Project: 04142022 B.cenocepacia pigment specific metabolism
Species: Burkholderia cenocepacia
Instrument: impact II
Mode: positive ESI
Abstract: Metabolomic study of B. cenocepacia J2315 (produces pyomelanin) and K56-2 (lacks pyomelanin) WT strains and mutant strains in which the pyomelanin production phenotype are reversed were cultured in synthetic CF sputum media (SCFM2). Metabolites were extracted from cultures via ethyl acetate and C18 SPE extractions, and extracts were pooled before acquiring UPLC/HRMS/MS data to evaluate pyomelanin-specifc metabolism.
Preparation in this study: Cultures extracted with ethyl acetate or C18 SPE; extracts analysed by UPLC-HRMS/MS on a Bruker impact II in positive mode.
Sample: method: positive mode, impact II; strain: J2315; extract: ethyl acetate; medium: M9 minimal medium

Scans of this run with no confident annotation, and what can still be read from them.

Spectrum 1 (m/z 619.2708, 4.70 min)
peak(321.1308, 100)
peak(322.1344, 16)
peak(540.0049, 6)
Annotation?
Ion formula C30H44NaO12+; adduct and structure open. Estimated probability 0.91.
Peaks:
321.1308 C15H22NaO6+

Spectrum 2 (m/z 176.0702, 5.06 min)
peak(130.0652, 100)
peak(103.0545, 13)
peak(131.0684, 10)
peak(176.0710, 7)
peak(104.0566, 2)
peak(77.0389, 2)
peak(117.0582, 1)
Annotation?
[M+H]+ of C10H9NO2, probably Indole-3-acetic acid, O=C(O)Cc1c[nH]c2ccccc12. Likely class: Indoles and derivatives. Estimated probability 0.71.
Peaks:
103.0545 C8H7+
130.0652 C9H8N+ indolylmethyl (quinolinium)
176.0710 C10H10NO2+ (precursor)
Ranked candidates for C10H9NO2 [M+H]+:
Indole-3-acetic acid, O=C(O)Cc1c[nH]c2ccccc12, p=71%
not listed, p=29%

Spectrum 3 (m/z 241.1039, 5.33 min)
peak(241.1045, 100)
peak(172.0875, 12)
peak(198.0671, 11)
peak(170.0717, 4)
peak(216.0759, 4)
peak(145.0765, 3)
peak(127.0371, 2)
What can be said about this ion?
No confident match or formula.

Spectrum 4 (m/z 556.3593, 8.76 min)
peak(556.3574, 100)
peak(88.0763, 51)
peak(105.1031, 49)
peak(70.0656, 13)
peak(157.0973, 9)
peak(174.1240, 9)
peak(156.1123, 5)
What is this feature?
Fragments with one fitting formula: 174.1240 C7H16N3O2+, 105.1031 C4H13N2O+, 88.0763 C4H10NO+, 70.0656 C4H8N+. Formula candidates: C28H50N3O8+ 0.29.

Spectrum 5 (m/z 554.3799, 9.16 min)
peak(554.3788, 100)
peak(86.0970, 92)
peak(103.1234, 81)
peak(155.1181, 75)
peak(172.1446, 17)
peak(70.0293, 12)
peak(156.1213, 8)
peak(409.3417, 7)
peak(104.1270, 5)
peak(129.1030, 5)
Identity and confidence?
Fragments with one fitting formula: 172.1446 C8H18N3O+, 155.1181 C8H15N2O+, 129.1030 C6H13N2O+, 103.1234 C5H15N2+, 86.0970 C5H12N+, 70.0293 C3H4NO+. Formula candidates: C29H52N3O7+ 0.33.

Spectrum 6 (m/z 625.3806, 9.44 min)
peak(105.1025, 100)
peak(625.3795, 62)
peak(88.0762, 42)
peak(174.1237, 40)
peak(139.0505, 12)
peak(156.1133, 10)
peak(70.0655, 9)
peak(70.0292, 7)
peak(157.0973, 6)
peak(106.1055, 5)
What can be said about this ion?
Fragments with one fitting formula: 174.1237 C7H16N3O2+, 156.1133 C7H14N3O+, 139.0505 C6H7N2O2+, 105.1025 C4H13N2O+, 88.0762 C4H10NO+, 70.0655 C4H8N+, 70.0292 C3H4NO+. Formula candidates: C31H53N4O9+ 0.10.

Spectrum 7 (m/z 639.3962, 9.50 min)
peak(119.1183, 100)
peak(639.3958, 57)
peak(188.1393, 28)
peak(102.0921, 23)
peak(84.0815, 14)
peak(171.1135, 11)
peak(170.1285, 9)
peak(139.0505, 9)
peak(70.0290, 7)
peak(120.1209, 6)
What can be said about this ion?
Fragments with one fitting formula: 171.1135 C8H15N2O2+, 170.1285 C8H16N3O+, 139.0505 C6H7N2O2+, 119.1183 C5H15N2O+, 102.0921 C5H12NO+, 84.0815 C5H10N+, 70.0290 C3H4NO+. Formula candidates: C32H55N4O9+ 0.08.

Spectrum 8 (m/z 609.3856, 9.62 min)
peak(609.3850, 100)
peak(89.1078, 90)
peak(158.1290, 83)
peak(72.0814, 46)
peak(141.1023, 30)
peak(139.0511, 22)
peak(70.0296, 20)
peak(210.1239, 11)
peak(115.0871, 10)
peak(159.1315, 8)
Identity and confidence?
Fragments with one fitting formula: 158.1290 C7H16N3O+, 115.0871 C5H11N2O+, 89.1078 C4H13N2+, 72.0814 C4H10N+, 70.0296 C3H4NO+. Formula candidates: C31H53N4O8+ 0.16.

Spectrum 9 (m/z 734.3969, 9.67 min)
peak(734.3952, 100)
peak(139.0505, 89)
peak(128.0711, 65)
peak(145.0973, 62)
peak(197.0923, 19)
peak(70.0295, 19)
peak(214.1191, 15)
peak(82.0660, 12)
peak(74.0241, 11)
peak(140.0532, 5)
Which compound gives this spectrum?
Fragments with one fitting formula: 145.0973 C6H13N2O2+, 139.0505 C6H7N2O2+, 128.0711 C6H10NO2+, 82.0660 C5H8N+, 74.0241 C2H4NO2+, 70.0295 C3H4NO+.

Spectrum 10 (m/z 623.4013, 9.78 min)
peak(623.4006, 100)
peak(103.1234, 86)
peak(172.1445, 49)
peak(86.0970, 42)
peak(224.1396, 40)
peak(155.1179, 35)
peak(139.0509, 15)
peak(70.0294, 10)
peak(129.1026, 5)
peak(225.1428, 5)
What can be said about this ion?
Fragments with one fitting formula: 172.1445 C8H18N3O+, 139.0509 C6H7N2O2+, 129.1026 C6H13N2O+, 103.1234 C5H15N2+, 86.0970 C5H12N+, 70.0294 C3H4NO+. Formula candidates: C32H55N4O8+ 0.16.

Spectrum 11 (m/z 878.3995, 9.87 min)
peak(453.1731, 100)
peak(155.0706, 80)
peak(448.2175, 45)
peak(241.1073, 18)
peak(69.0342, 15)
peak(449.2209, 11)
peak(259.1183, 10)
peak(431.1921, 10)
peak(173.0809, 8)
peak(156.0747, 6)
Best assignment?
Likely formula C20H30O10 ([2M+NH4]+, ion C40H64NO20+). This ion alone may not settle the call. Estimated probability 0.74.
Peaks:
69.0342 C4H5O+
155.0706 C8H11O3+
173.0809 C8H13O4+
241.1073 C12H17O5+
259.1183 C12H19O6+
431.1921 C20H31O10+
448.2175 C20H34NO10+
453.1731 C32H23NO2+•

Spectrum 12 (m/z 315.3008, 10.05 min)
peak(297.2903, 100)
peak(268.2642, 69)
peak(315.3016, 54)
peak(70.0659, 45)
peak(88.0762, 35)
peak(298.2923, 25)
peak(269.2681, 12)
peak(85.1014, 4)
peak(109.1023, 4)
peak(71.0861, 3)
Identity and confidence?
Likely formula C18H38N2O2 ([M+H]+, ion C18H39N2O2+). Estimated probability 0.76.
Peaks:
70.0659 C4H8N+
85.1014 C6H13+
88.0762 C4H10NO+
268.2642 C17H34NO+
297.2903 C18H37N2O+
315.3016 C18H39N2O2+ (precursor)

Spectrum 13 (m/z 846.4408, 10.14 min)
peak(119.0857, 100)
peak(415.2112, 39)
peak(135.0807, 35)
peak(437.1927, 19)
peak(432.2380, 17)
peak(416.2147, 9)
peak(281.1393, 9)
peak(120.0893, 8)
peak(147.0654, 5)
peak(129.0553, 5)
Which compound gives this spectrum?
Fragments with one fitting formula: 135.0807 C9H11O+, 119.0857 C9H11+.

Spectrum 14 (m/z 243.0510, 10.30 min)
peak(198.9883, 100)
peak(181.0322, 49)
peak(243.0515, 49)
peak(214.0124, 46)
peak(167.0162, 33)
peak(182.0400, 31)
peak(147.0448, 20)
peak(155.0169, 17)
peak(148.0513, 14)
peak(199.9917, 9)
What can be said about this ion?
Formula candidates: C11H15O2S2+ 0.71. Under C11H15O2S2+: fragments: 198.9883 C8H7O2S2+, 181.0322 C9H9O2S+, 167.0162 C8H7O2S+, 155.0169 C7H7O2S+, 147.0448 C9H7O2+.

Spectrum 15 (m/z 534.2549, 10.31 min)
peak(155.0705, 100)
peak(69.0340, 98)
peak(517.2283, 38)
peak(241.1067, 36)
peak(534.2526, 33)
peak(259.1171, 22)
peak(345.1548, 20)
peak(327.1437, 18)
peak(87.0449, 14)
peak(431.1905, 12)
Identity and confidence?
[M+NH4]+ of C24H36O12; best candidate, uncertain: CC1CC(=O)OC(C)CC(=O)OC(C)CC(=O)OC(C)CC(=O)OC(C)CC(=O)OC(C)CC(=O)O1. Estimated probability 0.53.
Peaks:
69.0340 C4H5O+
87.0449 C4H7O2+
155.0705 C8H11O3+
241.1067 C12H17O5+
259.1171 C12H19O6+
327.1437 C16H23O7+
345.1548 C16H25O8+
431.1905 C20H31O10+
517.2283 C24H37O12+
534.2526 C24H40NO12+ (precursor)
Ranked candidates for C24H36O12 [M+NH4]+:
CC1CC(=O)OC(C)CC(=O)OC(C)CC(=O)OC(C)CC(=O)OC(C)CC(=O)OC(C)CC(=O)O1, p=53%
not listed, p=47%

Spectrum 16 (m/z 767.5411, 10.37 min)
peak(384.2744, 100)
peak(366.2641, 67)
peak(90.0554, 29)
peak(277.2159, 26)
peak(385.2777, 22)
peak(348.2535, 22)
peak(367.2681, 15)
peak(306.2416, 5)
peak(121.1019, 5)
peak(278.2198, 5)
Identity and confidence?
Tentative composition C42H75N2O10+. Estimated probability 0.71.
Peaks:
90.0554 C3H8NO2+
121.1019 C9H13+
277.2159 C18H29O2+
348.2535 C21H34NO3+
366.2641 C21H36NO4+
384.2744 C21H38NO5+

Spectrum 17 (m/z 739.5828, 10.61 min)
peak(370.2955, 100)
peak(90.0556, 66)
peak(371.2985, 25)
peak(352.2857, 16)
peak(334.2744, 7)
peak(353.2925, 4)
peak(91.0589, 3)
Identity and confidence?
Tentative composition C42H79N2O8+. This ion alone may not settle the call. Estimated probability 0.88.
Peaks:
90.0556 C3H8NO2+
334.2744 C21H36NO2+
352.2857 C21H38NO3+
370.2955 C21H40NO4+

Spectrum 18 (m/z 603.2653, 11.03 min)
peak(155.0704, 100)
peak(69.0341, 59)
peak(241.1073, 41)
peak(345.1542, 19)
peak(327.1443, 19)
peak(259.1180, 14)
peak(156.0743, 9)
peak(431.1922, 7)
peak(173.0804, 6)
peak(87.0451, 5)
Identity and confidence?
Likely formula C28H42O14 ([M+H]+, ion C28H43O14+). Estimated probability 0.82.
Peaks:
69.0341 C4H5O+
87.0451 C4H7O2+
155.0704 C8H11O3+
173.0804 C8H13O4+
241.1073 C12H17O5+
259.1180 C12H19O6+
327.1443 C16H23O7+
345.1542 C16H25O8+
431.1922 C20H31O10+
Ranked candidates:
CC1CC(=O)OC(C)CC(=O)OC(C)CC(=O)OC(C)CC(=O)OC(C)CC(=O)OC(C)CC(=O)OC(C)CC(=O)O1 as [M+H]+, p=49%
CC(O)CC(=O)OC(C)CC(=O)OC(C)CC(=O)OC(C)CC(=O)OC(C)CC(=O)OC(C)CC(=O)OC(C)CC(=O)O as [M+H-H2O]+, p=12%
not listed, p=39%

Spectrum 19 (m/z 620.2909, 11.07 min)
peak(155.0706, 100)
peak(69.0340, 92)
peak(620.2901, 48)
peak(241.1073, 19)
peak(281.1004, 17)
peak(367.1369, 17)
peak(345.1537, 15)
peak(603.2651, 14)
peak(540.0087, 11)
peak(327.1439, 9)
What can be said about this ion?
[M+NH4]+ of C28H42O14; best candidate, uncertain: CC1CC(=O)OC(C)CC(=O)OC(C)CC(=O)OC(C)CC(=O)OC(C)CC(=O)OC(C)CC(=O)OC(C)CC(=O)O1. Estimated probability 0.64.
Peaks:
69.0340 C4H5O+
155.0706 C8H11O3+
241.1073 C12H17O5+
327.1439 C16H23O7+
603.2651 C28H43O14+
620.2901 C28H46NO14+ (precursor)
Ranked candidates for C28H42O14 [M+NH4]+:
CC1CC(=O)OC(C)CC(=O)OC(C)CC(=O)OC(C)CC(=O)OC(C)CC(=O)OC(C)CC(=O)OC(C)CC(=O)O1, p=64%
not listed, p=36%

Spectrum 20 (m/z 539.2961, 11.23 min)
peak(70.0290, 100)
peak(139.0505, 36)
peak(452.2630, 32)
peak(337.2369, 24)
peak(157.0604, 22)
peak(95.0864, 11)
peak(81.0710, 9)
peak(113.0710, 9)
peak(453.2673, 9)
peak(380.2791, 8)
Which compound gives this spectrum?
Tentative composition C27H43N2O9+. Estimated probability 0.59.
Peaks:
70.0290 C3H4NO+
81.0710 C6H9+
95.0864 C7H11+
113.0710 C5H9N2O+
139.0505 C6H7N2O2+
157.0604 C6H9N2O3+
337.2369 C20H33O4+
380.2791 C22H38NO4+

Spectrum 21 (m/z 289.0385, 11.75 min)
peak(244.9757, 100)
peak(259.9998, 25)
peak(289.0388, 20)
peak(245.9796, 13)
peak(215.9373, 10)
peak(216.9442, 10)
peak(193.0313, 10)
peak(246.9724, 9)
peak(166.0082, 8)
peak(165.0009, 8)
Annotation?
Reads as inorganic or metal-containing ion. Estimated probability 0.80.

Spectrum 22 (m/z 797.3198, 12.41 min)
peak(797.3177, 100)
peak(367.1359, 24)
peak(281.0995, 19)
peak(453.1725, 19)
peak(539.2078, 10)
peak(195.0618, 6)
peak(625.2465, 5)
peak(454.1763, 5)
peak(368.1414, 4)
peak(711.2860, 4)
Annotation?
Likely formula C36H54O18 ([M+Na]+, ion C36H54NaO18+). Likely class: Carboxylic acids and derivatives. Estimated probability 0.90.
Peaks:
281.0995 C12H18NaO6+
367.1359 C16H24NaO8+
453.1725 C20H30NaO10+
625.2465 C28H42NaO14+
797.3177 C36H54NaO18+ (precursor)
Ranked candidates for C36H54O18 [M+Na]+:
CC1CC(=O)OC(C)CC(=O)OC(C)CC(=O)OC(C)CC(=O)OC(C)CC(=O)OC(C)CC(=O)OC(C)CC(=O)OC(C)CC(=O)OC(C)CC(=O)O1 (in silico), p=18%
not listed, p=82%

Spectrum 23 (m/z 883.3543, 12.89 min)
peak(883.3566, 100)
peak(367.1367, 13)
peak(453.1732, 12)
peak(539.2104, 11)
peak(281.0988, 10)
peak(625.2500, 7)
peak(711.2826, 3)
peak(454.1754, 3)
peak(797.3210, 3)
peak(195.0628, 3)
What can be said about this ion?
Tentative composition C40H60NaO20+. Likely class: Carboxylic acids and derivatives. Estimated probability 0.89.
Peaks:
195.0628 C8H12NaO4+
367.1367 C16H24NaO8+
453.1732 C20H30NaO10+
539.2104 C24H36NaO12+
711.2826 C32H48NaO16+
797.3210 C36H54NaO18+
883.3566 C40H60NaO20+ (precursor)

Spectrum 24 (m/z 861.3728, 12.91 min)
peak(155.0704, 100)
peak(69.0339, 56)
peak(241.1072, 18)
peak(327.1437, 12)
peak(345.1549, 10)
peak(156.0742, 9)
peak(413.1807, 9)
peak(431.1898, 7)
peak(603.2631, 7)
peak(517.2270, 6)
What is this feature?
Tentative composition C40H61O20+. Estimated probability 0.60.
Peaks:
69.0339 C4H5O+
155.0704 C8H11O3+
241.1072 C12H17O5+
327.1437 C16H23O7+
345.1549 C16H25O8+
413.1807 C20H29O9+
517.2270 C24H37O12+
Ranked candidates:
CC(O)CC(=O)OC(C)CC(=O)OC(C)CC(=O)OC(C)CC(=O)OC(C)CC(=O)OC(C)CC(=O)OC(C)CC(=O)OC(C)CC(=O)OC(C)CC(=O)OC(C)CC(=O)O as [M+H-H2O]+, p=10%
CC1CC(=O)OC(C)CC(=O)OC(C)CC(=O)OC(C)CC(=O)OC(C)CC(=O)OC(C)CC(=O)OC(C)CC(=O)OC(C)CC(=O)OC(C)CC(=O)OC(C)CC(=O)O1 as [M+H]+ (in silico), p=9%
not listed, p=81%

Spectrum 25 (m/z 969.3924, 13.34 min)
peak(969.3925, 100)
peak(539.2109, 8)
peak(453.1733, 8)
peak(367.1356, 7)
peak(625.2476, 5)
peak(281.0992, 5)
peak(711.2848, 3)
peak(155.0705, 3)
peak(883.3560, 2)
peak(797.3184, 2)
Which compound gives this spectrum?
Likely formula C44H66O22 ([M+Na]+, ion C44H66NaO22+). Estimated probability 0.83.
Peaks:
155.0705 C8H11O3+
281.0992 C12H18NaO6+
453.1733 C20H30NaO10+
539.2109 C24H36NaO12+
625.2476 C28H42NaO14+
883.3560 C40H60NaO20+
969.3925 C44H66NaO22+ (precursor)
Ranked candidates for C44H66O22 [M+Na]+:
CC1CC(=O)OC(C)CC(=O)OC(C)CC(=O)OC(C)CC(=O)OC(C)CC(=O)OC(C)CC(=O)OC(C)CC(=O)OC(C)CC(=O)OC(C)CC(=O)OC(C)CC(=O)OC(C)CC(=O)O1 (in silico), p=18%
not listed, p=82%

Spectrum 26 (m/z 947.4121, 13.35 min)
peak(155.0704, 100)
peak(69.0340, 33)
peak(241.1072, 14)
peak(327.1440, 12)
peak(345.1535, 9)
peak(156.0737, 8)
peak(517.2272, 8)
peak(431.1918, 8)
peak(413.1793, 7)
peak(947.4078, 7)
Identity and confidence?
Likely formula C44H66O22 ([M+H]+, ion C44H67O22+). This ion alone may not settle the call. Estimated probability 0.78.
Peaks:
69.0340 C4H5O+
155.0704 C8H11O3+
241.1072 C12H17O5+
327.1440 C16H23O7+
431.1918 C20H31O10+
517.2272 C24H37O12+
947.4078 C44H67O22+ (precursor)

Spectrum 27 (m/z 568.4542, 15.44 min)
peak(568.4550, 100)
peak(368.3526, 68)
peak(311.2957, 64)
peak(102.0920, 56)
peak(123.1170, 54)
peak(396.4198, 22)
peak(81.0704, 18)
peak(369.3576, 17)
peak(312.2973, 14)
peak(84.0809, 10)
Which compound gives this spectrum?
Fragments with one fitting formula: 123.1170 C9H15+, 102.0920 C5H12NO+, 84.0809 C5H10N+, 81.0704 C6H9+. Formula candidates: C33H62NO6+ 0.31; C31H63NNaO6+ 0.12.

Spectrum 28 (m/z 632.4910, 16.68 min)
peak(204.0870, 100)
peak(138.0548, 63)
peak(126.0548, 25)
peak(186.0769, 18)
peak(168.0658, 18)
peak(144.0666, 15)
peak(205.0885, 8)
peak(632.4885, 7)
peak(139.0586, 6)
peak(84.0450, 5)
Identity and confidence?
Formula candidates: C35H70NO6S+ 0.87. Under C35H70NO6S+: assigned ions: 204.0870 C8H14NO5+, 186.0769 C8H12NO4+, 168.0658 C8H10NO3+.

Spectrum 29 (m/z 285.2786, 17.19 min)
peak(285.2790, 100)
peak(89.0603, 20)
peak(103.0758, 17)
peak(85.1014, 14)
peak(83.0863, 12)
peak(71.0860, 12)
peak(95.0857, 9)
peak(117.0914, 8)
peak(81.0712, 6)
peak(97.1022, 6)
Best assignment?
[M+H]+ of C18H36O2; a weak lead is stearic acid, CCCCCCCCCCCCCCCCCC(=O)O or something close to it. Estimated probability 0.55.
Peaks:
71.0860 C5H11+
83.0863 C6H11+
85.1014 C6H13+
95.0857 C7H11+
97.1022 C7H13+
103.0758 C5H11O2+
117.0914 C6H13O2+
285.2790 C18H37O2+ (precursor)
Ranked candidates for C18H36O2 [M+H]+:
stearic acid, CCCCCCCCCCCCCCCCCC(=O)O, p=55%
7,15-dimethylhexadecanoic acid, CC(C)CCCCCCCC(C)CCCCCC(=O)O, p=3%
10,15-dimethylhexadecanoic acid, CC(C)CCCCC(C)CCCCCCCCC(=O)O, p=3%
not listed, p=39%

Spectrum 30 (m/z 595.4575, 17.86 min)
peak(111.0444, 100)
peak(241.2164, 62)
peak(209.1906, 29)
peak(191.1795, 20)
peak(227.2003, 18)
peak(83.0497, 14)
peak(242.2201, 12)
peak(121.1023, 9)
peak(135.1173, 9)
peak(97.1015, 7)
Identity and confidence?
Formula candidates: C35H63O7+ 0.62. Top candidate: [M+H]+ of C35H62O7. Under C35H63O7+: main product ions: 241.2164 C15H29O2+, 227.2003 C14H27O2+, 209.1906 C14H25O+, 191.1795 C14H23+, 135.1173 C10H15+, 121.1023 C9H13+, 111.0444 C6H7O2+, 97.1015 C7H13+, 83.0497 C5H7O+.

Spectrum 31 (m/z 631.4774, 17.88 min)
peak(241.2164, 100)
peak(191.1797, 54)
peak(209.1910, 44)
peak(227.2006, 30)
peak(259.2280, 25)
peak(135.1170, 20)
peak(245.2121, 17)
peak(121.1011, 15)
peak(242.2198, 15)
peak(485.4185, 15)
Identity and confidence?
Formula candidates: C35H67O9+ 0.71. Top candidate: [M+H]+ of C35H66O9. Under C35H67O9+: main product ions: 259.2280 C15H31O3+, 245.2121 C14H29O3+, 241.2164 C15H29O2+, 227.2006 C14H27O2+, 209.1910 C14H25O+, 191.1797 C14H23+, 135.1170 C10H15+, 121.1011 C9H13+.

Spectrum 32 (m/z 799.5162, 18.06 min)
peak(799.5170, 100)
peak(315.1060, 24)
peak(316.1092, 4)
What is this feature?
Likely formula C41H76O13 ([M+Na]+, ion C41H76NaO13+). This ion alone may not settle the call. Estimated probability 0.80.
Peaks:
315.1060 C12H20NaO8+
799.5170 C41H76NaO13+ (precursor)

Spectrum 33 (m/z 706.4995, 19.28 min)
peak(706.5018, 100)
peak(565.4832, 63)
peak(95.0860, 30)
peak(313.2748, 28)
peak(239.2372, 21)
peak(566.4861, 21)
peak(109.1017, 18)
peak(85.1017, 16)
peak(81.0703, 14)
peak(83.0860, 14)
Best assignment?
[M+H]+ of C37H72NO9P; a weak lead is CCCCCCCCCCCCCCCC(=O)NCCOP(=O)(O)OCC(COC(=O)CCCCC)OC(=O)CCCCCCCCC or something close to it. Likely class: Glycerophospholipids. Estimated probability 0.52.
Peaks:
81.0703 C6H9+
83.0860 C6H11+
85.1017 C6H13+
95.0860 C7H11+
109.1017 C8H13+
239.2372 C16H31O+
313.2748 C19H37O3+
565.4832 C35H65O5+
706.5018 C37H73NO9P+ (precursor)

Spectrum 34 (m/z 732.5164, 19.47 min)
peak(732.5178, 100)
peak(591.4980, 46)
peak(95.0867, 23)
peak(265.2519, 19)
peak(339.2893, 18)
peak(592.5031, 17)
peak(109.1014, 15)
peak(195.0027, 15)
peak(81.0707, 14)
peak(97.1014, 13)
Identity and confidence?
Likely formula C39H74NO9P ([M+H]+, ion C39H75NO9P+). Likely class: Glycerophospholipids. Estimated probability 0.92.
Peaks:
81.0707 C6H9+
95.0867 C7H11+
97.1014 C7H13+
109.1014 C8H13+
339.2893 C21H39O3+
591.4980 C37H67O5+
732.5178 C39H75NO9P+ (precursor)
